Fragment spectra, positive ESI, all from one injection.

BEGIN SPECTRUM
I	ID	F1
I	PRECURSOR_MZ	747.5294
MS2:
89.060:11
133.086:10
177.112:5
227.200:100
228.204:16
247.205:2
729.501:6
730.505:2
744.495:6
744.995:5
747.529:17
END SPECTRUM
Tentatively CCCCCCCCCCCC(=O)OCCOCCOCCOCCOCCOCCOCCOCCOCCOCCOCCOCCO or a related isomer (C36H72O14, [M+NH4]+). The selected precursor is its M+1 isotope peak. (p = 0.58). RT 372 s.

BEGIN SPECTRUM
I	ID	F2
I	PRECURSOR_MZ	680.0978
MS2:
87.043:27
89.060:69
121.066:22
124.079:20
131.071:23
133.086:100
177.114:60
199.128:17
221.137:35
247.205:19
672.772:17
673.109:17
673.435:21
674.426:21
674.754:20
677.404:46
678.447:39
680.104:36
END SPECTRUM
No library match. No confident formula. Small ions: 131.071 C6H11O3+, 89.060 C4H9O2+, 87.043 C4H7O2+. RT 365 s.

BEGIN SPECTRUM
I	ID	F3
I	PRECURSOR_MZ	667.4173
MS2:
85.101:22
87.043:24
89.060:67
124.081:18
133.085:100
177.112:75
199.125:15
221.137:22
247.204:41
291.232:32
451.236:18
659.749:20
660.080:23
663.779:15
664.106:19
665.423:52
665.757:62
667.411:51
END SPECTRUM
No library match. No confident formula. Small ions: 89.060 C4H9O2+, 85.101 C6H13+. RT 367 s.

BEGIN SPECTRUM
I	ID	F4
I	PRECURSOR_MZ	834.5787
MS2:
89.059:11 [C4H9O2+]
133.085:12
177.112:5
221.138:2
227.200:100 [C14H27O2+]
228.204:16
247.205:2
291.230:3
817.553:6 [C40H81O16+]
824.032:2
832.546:19
833.048:18
834.578:86 [precursor]
END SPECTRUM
Likely CCCCCCCCCCCC(=O)OCCOCCOCCOCCOCCOCCOCCOCCOCCOCCOCCOCCOCCOCCO or a close isomer (C40H80O16, [M+NH4]+). Class: Fatty Acyls. (p = 0.76). RT 370 s.
Structure candidates for C40H80O16 [M+NH4]+, most likely first: CCCCCCCCCCCC(=O)OCCOCCOCCOCCOCCOCCOCCOCCOCCOCCOCCOCCOCCOCCO (0.76); other (0.24)

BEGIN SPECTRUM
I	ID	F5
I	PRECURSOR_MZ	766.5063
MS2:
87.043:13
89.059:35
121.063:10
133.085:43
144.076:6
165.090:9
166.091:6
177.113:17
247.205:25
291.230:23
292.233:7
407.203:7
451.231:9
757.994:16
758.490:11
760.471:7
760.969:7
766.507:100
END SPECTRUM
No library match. No confident formula. Small ions: 144.076 C5H10N3O2+, 89.059 C4H9O2+, 87.043 C4H7O2+. RT 370 s.

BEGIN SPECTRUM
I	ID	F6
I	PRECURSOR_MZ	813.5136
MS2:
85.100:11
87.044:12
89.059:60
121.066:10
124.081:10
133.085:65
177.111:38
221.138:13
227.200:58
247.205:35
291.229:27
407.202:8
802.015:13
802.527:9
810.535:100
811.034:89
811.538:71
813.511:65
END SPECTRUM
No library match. No confident formula. Small ions: 89.059 C4H9O2+, 87.044 C4H7O2+, 85.100 C6H13+. RT 370 s.

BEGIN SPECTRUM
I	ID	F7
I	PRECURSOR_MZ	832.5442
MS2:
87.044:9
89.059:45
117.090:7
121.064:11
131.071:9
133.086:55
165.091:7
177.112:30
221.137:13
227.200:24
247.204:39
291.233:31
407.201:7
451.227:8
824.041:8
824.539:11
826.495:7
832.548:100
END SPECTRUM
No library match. No confident formula. Small ions: 131.071 C6H11O3+, 89.059 C4H9O2+, 87.044 C4H7O2+. RT 369 s.

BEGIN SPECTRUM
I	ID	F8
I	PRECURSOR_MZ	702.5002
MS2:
89.060:8 [C4H9O2+]
133.085:9
177.112:4
227.200:100 [C14H27O2+]
228.204:16
685.474:13 [C34H69O13+]
686.477:5
700.468:7
700.972:5
702.500:81 [precursor]
END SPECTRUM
Likely CCCCCCCCCCCC(=O)OCCOCCOCCOCCOCCOCCOCCOCCOCCOCCOCCO or a close isomer (C34H68O13, [M+NH4]+). Class: Fatty Acyls. (p = 0.75). RT 372 s.
Structure candidates for C34H68O13 [M+NH4]+, most likely first: CCCCCCCCCCCC(=O)OCCOCCOCCOCCOCCOCCOCCOCCOCCOCCOCCO (0.75); other (0.25)

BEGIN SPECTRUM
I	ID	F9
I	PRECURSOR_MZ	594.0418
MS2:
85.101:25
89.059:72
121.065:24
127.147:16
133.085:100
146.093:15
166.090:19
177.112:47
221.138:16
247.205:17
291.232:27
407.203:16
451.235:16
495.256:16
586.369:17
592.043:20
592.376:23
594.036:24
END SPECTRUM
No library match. No confident formula. Small ions: 127.147 C9H19+, 121.065 C8H9O+, 89.059 C4H9O2+, 85.101 C6H13+. RT 368 s.

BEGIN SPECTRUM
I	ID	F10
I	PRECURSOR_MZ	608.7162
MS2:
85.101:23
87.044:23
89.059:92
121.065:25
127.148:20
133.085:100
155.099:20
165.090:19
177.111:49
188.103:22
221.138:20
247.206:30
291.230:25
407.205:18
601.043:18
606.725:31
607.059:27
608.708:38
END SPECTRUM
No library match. No confident formula. Small ions: 127.148 C9H19+, 121.065 C8H9O+, 89.059 C4H9O2+, 87.044 C4H7O2+, 85.101 C6H13+. RT 367 s.

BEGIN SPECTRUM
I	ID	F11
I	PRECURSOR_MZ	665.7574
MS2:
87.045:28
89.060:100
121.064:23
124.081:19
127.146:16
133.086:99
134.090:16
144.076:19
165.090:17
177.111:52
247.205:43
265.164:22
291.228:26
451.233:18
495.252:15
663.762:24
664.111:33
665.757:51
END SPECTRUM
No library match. No confident formula. Small ions: 144.076 C5H10N3O2+, 89.060 C4H9O2+. RT 366 s.

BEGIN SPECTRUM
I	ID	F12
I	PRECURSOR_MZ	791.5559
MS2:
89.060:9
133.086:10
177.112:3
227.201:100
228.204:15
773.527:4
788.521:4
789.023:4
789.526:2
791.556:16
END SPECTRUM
Tentatively CCCCCCCCCCCC(=O)OCCOCCOCCOCCOCCOCCOCCOCCOCCOCCOCCOCCOCCO or a related isomer (C38H76O15, [M+NH4]+). The selected precursor is its M+1 isotope peak. (p = 0.64). RT 371 s.

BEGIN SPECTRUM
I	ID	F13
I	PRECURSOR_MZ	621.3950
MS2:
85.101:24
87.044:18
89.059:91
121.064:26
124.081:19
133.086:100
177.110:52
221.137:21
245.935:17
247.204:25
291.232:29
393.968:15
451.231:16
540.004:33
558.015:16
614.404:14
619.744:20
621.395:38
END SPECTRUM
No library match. No confident formula. Small ions: 89.059 C4H9O2+, 87.044 C4H7O2+, 85.101 C6H13+. RT 368 s.

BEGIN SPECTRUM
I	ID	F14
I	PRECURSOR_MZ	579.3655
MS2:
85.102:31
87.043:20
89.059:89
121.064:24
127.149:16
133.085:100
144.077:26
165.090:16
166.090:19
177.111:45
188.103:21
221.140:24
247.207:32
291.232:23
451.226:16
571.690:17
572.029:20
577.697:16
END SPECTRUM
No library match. No confident formula. Small ions: 127.149 C9H19+, 89.059 C4H9O2+, 87.043 C4H7O2+, 85.102 C6H13+. RT 369 s.

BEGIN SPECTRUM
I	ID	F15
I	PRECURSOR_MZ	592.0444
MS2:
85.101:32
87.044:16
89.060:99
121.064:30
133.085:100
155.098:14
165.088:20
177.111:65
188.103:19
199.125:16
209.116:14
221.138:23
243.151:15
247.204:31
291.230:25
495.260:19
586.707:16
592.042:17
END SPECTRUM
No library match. No confident formula. Small ions: 89.060 C4H9O2+, 87.044 C4H7O2+, 85.101 C6H13+. RT 368 s.

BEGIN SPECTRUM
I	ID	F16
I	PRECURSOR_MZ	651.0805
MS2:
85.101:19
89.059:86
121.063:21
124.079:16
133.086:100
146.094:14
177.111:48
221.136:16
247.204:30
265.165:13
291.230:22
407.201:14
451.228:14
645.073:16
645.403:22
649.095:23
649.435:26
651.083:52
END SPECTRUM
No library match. No confident formula. Small ions: 89.059 C4H9O2+, 85.101 C6H13+. RT 367 s.

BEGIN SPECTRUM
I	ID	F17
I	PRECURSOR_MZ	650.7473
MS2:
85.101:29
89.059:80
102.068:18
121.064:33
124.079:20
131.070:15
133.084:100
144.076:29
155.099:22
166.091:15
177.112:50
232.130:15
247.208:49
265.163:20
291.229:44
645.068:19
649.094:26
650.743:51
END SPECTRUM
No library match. No confident formula. Small ions: 144.076 C5H10N3O2+, 89.059 C4H9O2+, 85.101 C6H13+. RT 365 s.

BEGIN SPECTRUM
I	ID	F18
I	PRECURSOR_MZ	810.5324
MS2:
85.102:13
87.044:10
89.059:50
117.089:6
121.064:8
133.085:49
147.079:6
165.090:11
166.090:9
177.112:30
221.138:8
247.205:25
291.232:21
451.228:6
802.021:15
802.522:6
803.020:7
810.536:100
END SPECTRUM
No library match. No confident formula. Small ions: 89.059 C4H9O2+, 87.044 C4H7O2+, 85.102 C6H13+. RT 370 s.

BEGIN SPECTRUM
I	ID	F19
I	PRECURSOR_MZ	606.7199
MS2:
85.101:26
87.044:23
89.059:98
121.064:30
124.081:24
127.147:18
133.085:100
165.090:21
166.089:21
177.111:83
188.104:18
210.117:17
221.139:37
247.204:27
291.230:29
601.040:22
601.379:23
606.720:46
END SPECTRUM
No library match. No confident formula. Small ions: 89.059 C4H9O2+, 87.044 C4H7O2+, 85.101 C6H13+. RT 368 s.

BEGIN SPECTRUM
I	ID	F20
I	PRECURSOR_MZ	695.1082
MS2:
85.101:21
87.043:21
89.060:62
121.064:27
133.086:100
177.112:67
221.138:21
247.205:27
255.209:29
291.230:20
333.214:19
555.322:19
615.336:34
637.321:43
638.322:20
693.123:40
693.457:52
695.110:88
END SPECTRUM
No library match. No confident formula. Small ions: 89.060 C4H9O2+, 87.043 C4H7O2+, 85.101 C6H13+. RT 365 s.

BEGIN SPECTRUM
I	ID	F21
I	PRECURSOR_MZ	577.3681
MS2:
85.101:30 [C6H13+]
87.045:20 [C4H7O2+]
89.059:70 [C4H9O2+]
121.064:30 [C8H9O+]
124.081:13
127.147:14 [C9H19+]
133.085:100
165.092:14 [C10H13O2+]
177.111:58
188.102:14
199.127:17
221.139:27 [C10H21O5+]
247.205:27 [C17H27O+]
291.230:23 [C19H31O2+]
451.229:14 [C19H40KO9+]
571.694:15
572.033:12
577.371:13 [precursor]
END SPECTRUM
Likely formula C28H58O9 ([M+K]+, ion C28H58KO9+). A better scan would help confirm this. (p = 0.79). RT 369 s.
Structure candidates for C28H58O9 [M+K]+, most likely first: Octaethylene glycol monododecyl ether, CCCCCCCCCCCCOCCOCCOCCOCCOCCOCCOCCOCCO (0.33); other (0.67)

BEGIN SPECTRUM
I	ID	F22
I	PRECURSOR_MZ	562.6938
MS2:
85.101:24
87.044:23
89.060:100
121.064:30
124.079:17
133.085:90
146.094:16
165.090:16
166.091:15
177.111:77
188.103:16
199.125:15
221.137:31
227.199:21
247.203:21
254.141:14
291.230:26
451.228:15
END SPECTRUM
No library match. No confident formula. Small ions: 89.060 C4H9O2+, 87.044 C4H7O2+, 85.101 C6H13+. RT 369 s.

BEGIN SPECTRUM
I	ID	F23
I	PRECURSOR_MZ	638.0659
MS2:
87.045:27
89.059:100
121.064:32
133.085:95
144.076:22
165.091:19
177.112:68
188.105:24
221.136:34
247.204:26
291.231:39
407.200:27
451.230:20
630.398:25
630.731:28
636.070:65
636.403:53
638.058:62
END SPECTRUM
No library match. No confident formula. Small ions: 144.076 C5H10N3O2+, 89.059 C4H9O2+, 87.045 C4H7O2+. RT 367 s.

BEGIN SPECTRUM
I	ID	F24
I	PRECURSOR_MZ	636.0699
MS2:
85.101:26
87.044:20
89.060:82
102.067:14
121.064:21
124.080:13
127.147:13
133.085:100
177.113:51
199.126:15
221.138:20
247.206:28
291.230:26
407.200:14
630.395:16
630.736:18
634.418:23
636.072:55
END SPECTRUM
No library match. No confident formula. Small ions: 127.147 C9H19+, 89.060 C4H9O2+, 87.044 C4H7O2+, 85.101 C6H13+. RT 367 s.

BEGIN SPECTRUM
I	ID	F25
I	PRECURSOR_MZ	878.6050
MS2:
89.060:9 [C4H9O2+]
133.085:11
177.111:4
227.200:100 [C14H27O2+]
228.203:17
247.204:2
876.573:3
877.077:4
878.604:39 [precursor]
END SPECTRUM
Likely CCCCCCCCCCCC(=O)OCCOCCOCCOCCOCCOCCOCCOCCOCCOCCOCCOCCOCCOCCOCCO or a close isomer (C42H84O17, [M+NH4]+). Class: Fatty Acyls. (p = 0.76). RT 371 s.
Structure candidates for C42H84O17 [M+NH4]+, most likely first: CCCCCCCCCCCC(=O)OCCOCCOCCOCCOCCOCCOCCOCCOCCOCCOCCOCCOCCOCCOCCO (0.76); other (0.24)

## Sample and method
Organism: Homo sapiens
MS platform: maXis impact HD
Material: stool (fecal swab)
Method: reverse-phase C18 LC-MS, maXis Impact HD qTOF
Extract: 90% ethanol-water
Data set: American Gut Phase 1 - Metabolomics
